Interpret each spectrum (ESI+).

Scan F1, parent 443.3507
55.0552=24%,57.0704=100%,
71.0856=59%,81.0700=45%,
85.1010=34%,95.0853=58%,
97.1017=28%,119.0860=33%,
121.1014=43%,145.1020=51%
Best ion formula, uncertain: C29H47O3+. Estimated probability 0.81. Eluted at 928 s.
Peaks:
- m/z 145.1020 C11H13+
- m/z 119.0860 C9H11+
- m/z 97.1017 C7H13+
- m/z 95.0853 C7H11+
- m/z 85.1010 C6H13+
- m/z 81.0700 C6H9+
- m/z 71.0856 C5H11+
- m/z 57.0704 C4H9+
- m/z 55.0552 C4H7+

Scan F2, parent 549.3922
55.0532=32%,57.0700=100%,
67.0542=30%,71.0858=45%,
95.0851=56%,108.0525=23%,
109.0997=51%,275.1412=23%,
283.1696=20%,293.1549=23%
Best ion formula, uncertain: C36H53O4+. Estimated probability 0.72. Eluted at 926 s.
Peaks:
- m/z 293.1549 C20H21O2+
- m/z 283.1696 C19H23O2+
- m/z 95.0851 C7H11+
- m/z 71.0858 C5H11+
- m/z 67.0542 C5H7+
- m/z 57.0700 C4H9+

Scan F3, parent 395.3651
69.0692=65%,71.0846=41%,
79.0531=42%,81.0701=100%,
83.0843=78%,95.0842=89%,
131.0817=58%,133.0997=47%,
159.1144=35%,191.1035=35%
Composition C29H47+; not identified further. Eluted at 931 s.

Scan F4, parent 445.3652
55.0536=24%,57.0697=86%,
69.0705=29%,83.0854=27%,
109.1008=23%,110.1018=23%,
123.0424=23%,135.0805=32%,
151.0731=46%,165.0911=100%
Best ion formula, uncertain: C29H49O3+. Estimated probability 0.78. Eluted at 915 s.
Peaks:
- m/z 165.0911 C10H13O2+
- m/z 135.0805 C9H11O+
- m/z 109.1008 C8H13+
- m/z 83.0854 C6H11+
- m/z 69.0705 C5H9+
- m/z 57.0697 C4H9+
- m/z 55.0536 C4H7+

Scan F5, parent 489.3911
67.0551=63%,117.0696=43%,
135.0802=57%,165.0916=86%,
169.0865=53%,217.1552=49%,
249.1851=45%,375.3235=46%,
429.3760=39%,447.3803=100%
Best ion formula, uncertain: C31H53O4+. Estimated probability 0.57. Eluted at 910 s.
Peaks:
- m/z 249.1851 C16H25O2+
- m/z 169.0865 C9H13O3+
- m/z 165.0916 C10H13O2+
- m/z 135.0802 C9H11O+
- m/z 117.0696 C9H9+
- m/z 67.0551 C5H7+

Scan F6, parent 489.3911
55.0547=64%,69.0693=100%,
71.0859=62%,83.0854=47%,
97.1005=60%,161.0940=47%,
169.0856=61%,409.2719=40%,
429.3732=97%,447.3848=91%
Best ion formula, uncertain: C31H53O4+. Estimated probability 0.89. Eluted at 908 s.
Peaks:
- m/z 447.3848 C29H51O3+ (loss of C2H2O)
- m/z 429.3732 C29H49O2+ (loss of C2H4O2)
- m/z 169.0856 C9H13O3+
- m/z 97.1005 C7H13+
- m/z 83.0854 C6H11+
- m/z 71.0859 C5H11+
- m/z 69.0693 C5H9+
- m/z 55.0547 C4H7+

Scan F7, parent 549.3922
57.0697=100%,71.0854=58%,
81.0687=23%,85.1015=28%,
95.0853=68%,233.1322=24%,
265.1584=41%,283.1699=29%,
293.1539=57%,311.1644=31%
Best ion formula, uncertain: C36H53O4+. Estimated probability 0.88. Eluted at 924 s.
Peaks:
- m/z 311.1644 C20H23O3+
- m/z 293.1539 C20H21O2+
- m/z 283.1699 C19H23O2+
- m/z 265.1584 C19H21O+
- m/z 233.1322 C18H17+
- m/z 95.0853 C7H11+
- m/z 85.1015 C6H13+
- m/z 71.0854 C5H11+
- m/z 57.0697 C4H9+

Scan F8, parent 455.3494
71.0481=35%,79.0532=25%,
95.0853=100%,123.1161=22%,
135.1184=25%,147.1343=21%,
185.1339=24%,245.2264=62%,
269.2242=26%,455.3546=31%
Composition C30H47O3+; not identified further. Eluted at 912 s.

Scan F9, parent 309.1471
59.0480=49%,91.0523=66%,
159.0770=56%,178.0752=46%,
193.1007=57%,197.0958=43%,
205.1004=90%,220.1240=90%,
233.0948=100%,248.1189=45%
Composition C20H21O3+; not identified further. Eluted at 919 s.

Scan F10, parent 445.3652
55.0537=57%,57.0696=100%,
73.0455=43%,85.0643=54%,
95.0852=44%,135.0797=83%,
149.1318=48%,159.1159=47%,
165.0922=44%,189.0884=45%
Best ion formula, uncertain: C29H49O3+. Estimated probability 0.78. Eluted at 916 s.
Peaks:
- m/z 159.1159 C12H15+
- m/z 149.1318 C11H17+
- m/z 135.0797 C9H11O+
- m/z 95.0852 C7H11+
- m/z 85.0643 C5H9O+
- m/z 57.0696 C4H9+
- m/z 55.0537 C4H7+

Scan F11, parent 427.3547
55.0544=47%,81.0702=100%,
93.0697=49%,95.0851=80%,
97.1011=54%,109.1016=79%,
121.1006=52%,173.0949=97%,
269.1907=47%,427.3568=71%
C29H47O2+; most likely C29H46O2 as [M+H]+. No structure assigned. Estimated probability 0.89. Eluted at 926 s.
Peaks:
- m/z 427.3568 precursor
- m/z 269.1907 C19H25O+
- m/z 109.1016 C8H13+
- m/z 97.1011 C7H13+
- m/z 95.0851 C7H11+
- m/z 93.0697 C7H9+
- m/z 81.0702 C6H9+
- m/z 55.0544 C4H7+

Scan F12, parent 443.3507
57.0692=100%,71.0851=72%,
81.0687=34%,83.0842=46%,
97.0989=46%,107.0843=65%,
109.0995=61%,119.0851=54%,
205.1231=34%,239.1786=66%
Composition C29H47O3+; not identified further. Eluted at 930 s.

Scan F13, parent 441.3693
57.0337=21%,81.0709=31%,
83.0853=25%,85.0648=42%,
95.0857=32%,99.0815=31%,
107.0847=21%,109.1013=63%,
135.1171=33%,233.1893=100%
Best ion formula, uncertain: C30H49O2+. A better scan would help confirm this. Estimated probability 0.85. Eluted at 909 s.
Peaks:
- m/z 233.1893 C16H25O+
- m/z 135.1171 C10H15+
- m/z 109.1013 C8H13+
- m/z 107.0847 C8H11+
- m/z 99.0815 C6H11O+
- m/z 95.0857 C7H11+
- m/z 85.0648 C5H9O+
- m/z 83.0853 C6H11+
- m/z 57.0337 C3H5O+

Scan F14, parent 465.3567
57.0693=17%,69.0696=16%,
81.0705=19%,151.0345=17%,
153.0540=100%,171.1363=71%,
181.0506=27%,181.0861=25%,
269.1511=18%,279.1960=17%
Best ion formula, uncertain: C28H49O5+. Estimated probability 0.51. Eluted at 923 s.
Peaks:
- m/z 279.1960 C17H27O3+
- m/z 181.0861 C10H13O3+
- m/z 181.0506 C9H9O4+
- m/z 153.0540 C8H9O3+
- m/z 81.0705 C6H9+
- m/z 69.0696 C5H9+
- m/z 57.0693 C4H9+

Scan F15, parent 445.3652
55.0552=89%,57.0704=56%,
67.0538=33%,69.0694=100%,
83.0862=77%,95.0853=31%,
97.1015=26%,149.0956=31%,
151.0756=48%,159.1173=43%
Best ion formula, uncertain: C29H49O3+. Estimated probability 0.77. Eluted at 914 s.
Peaks:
- m/z 159.1173 C12H15+
- m/z 151.0756 C9H11O2+
- m/z 149.0956 C10H13O+
- m/z 97.1015 C7H13+
- m/z 95.0853 C7H11+
- m/z 83.0862 C6H11+
- m/z 69.0694 C5H9+
- m/z 67.0538 C5H7+
- m/z 57.0704 C4H9+
- m/z 55.0552 C4H7+

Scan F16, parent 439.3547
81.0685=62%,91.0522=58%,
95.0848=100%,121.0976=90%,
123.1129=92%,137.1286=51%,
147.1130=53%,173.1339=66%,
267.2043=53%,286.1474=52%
Composition C30H47O2+; not identified further. Much of the strong signal is not assigned to this ion. Eluted at 908 s.

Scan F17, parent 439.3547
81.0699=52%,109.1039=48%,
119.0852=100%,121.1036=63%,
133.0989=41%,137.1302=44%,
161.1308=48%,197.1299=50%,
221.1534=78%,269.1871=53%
Composition C30H47O2+; not identified further. Much of the strong signal is not assigned to this ion. Eluted at 909 s.

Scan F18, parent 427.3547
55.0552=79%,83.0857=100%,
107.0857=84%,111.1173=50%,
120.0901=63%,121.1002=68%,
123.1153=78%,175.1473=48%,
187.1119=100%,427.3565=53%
Composition C29H47O2+; not identified further. Eluted at 913 s.

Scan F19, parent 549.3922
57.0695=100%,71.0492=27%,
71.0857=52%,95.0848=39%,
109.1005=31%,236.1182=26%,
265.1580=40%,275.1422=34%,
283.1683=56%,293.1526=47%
Best ion formula, uncertain: C36H53O4+. Estimated probability 0.88. Eluted at 923 s.
Peaks:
- m/z 293.1526 C20H21O2+
- m/z 283.1683 C19H23O2+
- m/z 275.1422 C20H19O+
- m/z 265.1580 C19H21O+
- m/z 109.1005 C8H13+
- m/z 95.0848 C7H11+
- m/z 71.0857 C5H11+
- m/z 71.0492 C4H7O+
- m/z 57.0695 C4H9+

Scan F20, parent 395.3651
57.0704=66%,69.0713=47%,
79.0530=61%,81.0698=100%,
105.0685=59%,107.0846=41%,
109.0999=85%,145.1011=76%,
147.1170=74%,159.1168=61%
C29H47+; most likely C29H50O2 as [M+H-2H2O]+. No structure assigned. Estimated probability 0.83. Eluted at 930 s.
Peaks:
- m/z 159.1168 C12H15+
- m/z 147.1170 C11H15+
- m/z 145.1011 C11H13+
- m/z 107.0846 C8H11+
- m/z 81.0698 C6H9+
- m/z 57.0704 C4H9+

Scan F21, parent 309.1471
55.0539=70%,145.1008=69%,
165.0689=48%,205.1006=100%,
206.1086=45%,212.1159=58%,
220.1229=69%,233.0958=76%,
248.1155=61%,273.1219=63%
Composition C20H21O3+; not identified further. Eluted at 920 s.

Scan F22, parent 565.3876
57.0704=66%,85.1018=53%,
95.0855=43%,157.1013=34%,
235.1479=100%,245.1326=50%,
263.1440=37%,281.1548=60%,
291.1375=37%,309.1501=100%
By mass alone: 157.1013 C12H13+, 95.0855 C7H11+, 85.1018 C6H13+, 57.0704 C4H9+. Eluted at 917 s.

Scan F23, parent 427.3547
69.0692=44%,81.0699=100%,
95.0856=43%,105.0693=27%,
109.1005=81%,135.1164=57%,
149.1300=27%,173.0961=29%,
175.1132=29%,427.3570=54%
C29H47O2+; most likely C29H46O2 as [M+H]+. No structure assigned. Estimated probability 0.83. Eluted at 926 s.
Structure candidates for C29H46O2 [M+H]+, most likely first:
- Cholesta-3,5-dien-3-ol acetate, CC(=O)OC1=CC2=CCC3C(CCC4(C)C(C(C)CCCC(C)C)CCC34)C2(C)CC1 19%
- 7-Oxostigmasterol, CCC(C=CC(C)C1CCC2C3C(=O)C=C4CC(O)CCC4(C)C3CCC12C)C(C)C 16%
- Stigmast-4-ene-3,6-dione, CCC(CCC(C)C1CCC2C3CC(=O)C4=CC(=O)CCC4(C)C3CCC12C)C(C)C 9%
- not listed 56%
Peaks:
- m/z 427.3570 precursor
- m/z 173.0961 C12H13O+
- m/z 135.1164 C10H15+
- m/z 109.1005 C8H13+
- m/z 105.0693 C8H9+
- m/z 95.0856 C7H11+
- m/z 81.0699 C6H9+
- m/z 69.0692 C5H9+

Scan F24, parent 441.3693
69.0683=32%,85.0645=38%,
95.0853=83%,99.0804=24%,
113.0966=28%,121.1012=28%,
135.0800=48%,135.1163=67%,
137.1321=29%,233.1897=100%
Best ion formula, uncertain: C30H49O2+. Estimated probability 0.87. Eluted at 909 s.
Peaks:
- m/z 233.1897 C16H25O+
- m/z 137.1321 C10H17+
- m/z 135.1163 C10H15+
- m/z 135.0800 C9H11O+
- m/z 113.0966 C7H13O+
- m/z 99.0804 C6H11O+
- m/z 95.0853 C7H11+
- m/z 85.0645 C5H9O+

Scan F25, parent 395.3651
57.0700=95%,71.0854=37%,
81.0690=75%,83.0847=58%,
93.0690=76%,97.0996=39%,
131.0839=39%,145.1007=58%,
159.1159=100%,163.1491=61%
Composition C29H47+; not identified further. A better scan would help confirm this. Estimated probability 0.96. Eluted at 927 s.
Structure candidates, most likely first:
- Ikshusterol, CCC(CCC(C)C1CCC2C3C(O)C=C4CC(O)CCC4(C)C3CCC12C)C(C)C as [M+H-2H2O]+ 13%
- CCC(C=CC(C)C1CCC2C3CC=C4CC=CCC4(C)C3CCC12C)C(C)C as [M+H]+ 5%
- not listed 82%
Peaks:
- m/z 163.1491 C12H19+
- m/z 145.1007 C11H13+
- m/z 93.0690 C7H9+
- m/z 83.0847 C6H11+
- m/z 81.0690 C6H9+
- m/z 71.0854 C5H11+
- m/z 57.0700 C4H9+

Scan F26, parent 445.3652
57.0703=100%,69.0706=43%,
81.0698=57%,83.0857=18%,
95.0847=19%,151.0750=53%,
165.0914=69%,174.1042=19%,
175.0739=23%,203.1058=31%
Best ion formula, uncertain: C29H49O3+. Estimated probability 0.88. Eluted at 932 s.
Structure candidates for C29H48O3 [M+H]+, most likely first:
- CC(=O)OC1CCC2(C)C(C1)C(=O)CC1C2CCC2(C)C(C(C)CCCC(C)C)CCC12 13%
- CC(=O)OC1CCCC2C(=O)CC3C4CCC(C(C)CCCC(C)C)C4(C)CCC3C12C 3%
- not listed 84%
Peaks:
- m/z 203.1058 C13H15O2+
- m/z 174.1042 C12H14O+•
- m/z 165.0914 C10H13O2+
- m/z 151.0750 C9H11O2+
- m/z 95.0847 C7H11+
- m/z 83.0857 C6H11+
- m/z 81.0698 C6H9+
- m/z 69.0706 C5H9+
- m/z 57.0703 C4H9+

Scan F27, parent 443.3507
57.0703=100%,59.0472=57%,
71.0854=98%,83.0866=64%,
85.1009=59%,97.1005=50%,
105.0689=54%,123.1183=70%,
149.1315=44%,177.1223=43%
Best ion formula, uncertain: C29H47O3+. Eluted at 931 s.

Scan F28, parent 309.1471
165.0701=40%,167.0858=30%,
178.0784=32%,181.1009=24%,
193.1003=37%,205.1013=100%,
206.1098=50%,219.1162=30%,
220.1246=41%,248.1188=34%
C20H21O3+; most likely C20H20O3 as [M+H]+. No structure assigned. Estimated probability 0.71. Eluted at 918 s.
Peaks:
- m/z 248.1188 C18H16O+•
- m/z 220.1246 C17H16+•
- m/z 219.1162 C17H15+ (loss of C3H6O3)
- m/z 206.1098 C16H14+•
- m/z 205.1013 C16H13+
- m/z 193.1003 C15H13+
- m/z 181.1009 C14H13+
- m/z 178.0784 C14H10+•
- m/z 167.0858 C13H11+
- m/z 165.0701 C13H9+

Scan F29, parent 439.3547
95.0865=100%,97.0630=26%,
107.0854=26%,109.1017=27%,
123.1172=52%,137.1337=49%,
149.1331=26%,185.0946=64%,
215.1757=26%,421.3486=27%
Composition C30H47O2+; not identified further. Eluted at 914 s.

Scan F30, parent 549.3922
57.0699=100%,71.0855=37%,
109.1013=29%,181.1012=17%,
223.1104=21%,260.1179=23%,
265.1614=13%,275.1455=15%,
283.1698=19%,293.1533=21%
Best ion formula, uncertain: C36H53O4+. Estimated probability 0.88. Eluted at 925 s.
Peaks:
- m/z 293.1533 C20H21O2+
- m/z 283.1698 C19H23O2+
- m/z 181.1012 C14H13+
- m/z 109.1013 C8H13+
- m/z 71.0855 C5H11+
- m/z 57.0699 C4H9+

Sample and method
Species: Sandwithia guyanensis
MS platform: 6520 Quadrupole Time-of-Flight LC/MS
Preparation in this study: Bark extract fractionated chromatographically; fractions analysed by LC-MS/MS in positive mode on an Agilent 6520 QTOF.
Material: bark
Fraction: F5
Project: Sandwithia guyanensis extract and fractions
